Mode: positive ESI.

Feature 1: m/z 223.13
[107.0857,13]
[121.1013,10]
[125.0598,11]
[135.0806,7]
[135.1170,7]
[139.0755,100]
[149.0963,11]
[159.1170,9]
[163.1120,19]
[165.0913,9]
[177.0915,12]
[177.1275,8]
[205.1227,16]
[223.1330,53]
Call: Fragments with one fitting formula: 149.0963 C10H13O+. Retention 372 s.

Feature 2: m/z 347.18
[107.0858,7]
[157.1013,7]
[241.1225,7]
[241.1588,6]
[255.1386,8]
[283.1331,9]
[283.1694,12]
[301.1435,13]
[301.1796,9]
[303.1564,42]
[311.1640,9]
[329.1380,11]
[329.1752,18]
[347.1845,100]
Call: Probably not a sample metabolite as such: calcium adduct ion, CaC15H33NO3S+. Confidence 0.53. Retention 375 s.

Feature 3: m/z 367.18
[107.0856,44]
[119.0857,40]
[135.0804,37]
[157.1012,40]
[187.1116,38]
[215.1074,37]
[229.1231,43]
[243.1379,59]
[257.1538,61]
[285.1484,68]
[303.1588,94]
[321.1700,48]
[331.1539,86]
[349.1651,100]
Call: Probably not a sample metabolite as such: calcium adduct ion, CaC18H31O5+. Confidence 0.54. Retention 376 s.

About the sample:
Source given for the study: environmental samples
Mass spectrometer: Q Exactive
Study design: Non-targeted LC-MS/MS of solid-phase extracted (PPL) dissolved organic matter from marine community metabolomes of the California Current Ecosystem. The runs are field samples along a cruise, with blanks and QC runs; no experimental contrast is designed.
Run details: extract: PPL solid-phase extraction, methanol elution; latitude and longitude as deposited: 34.85 N, 121.41 W; method: C18 reverse phase, positive ESI, Q Exactive; material: seawater dissolved organic matter
Study: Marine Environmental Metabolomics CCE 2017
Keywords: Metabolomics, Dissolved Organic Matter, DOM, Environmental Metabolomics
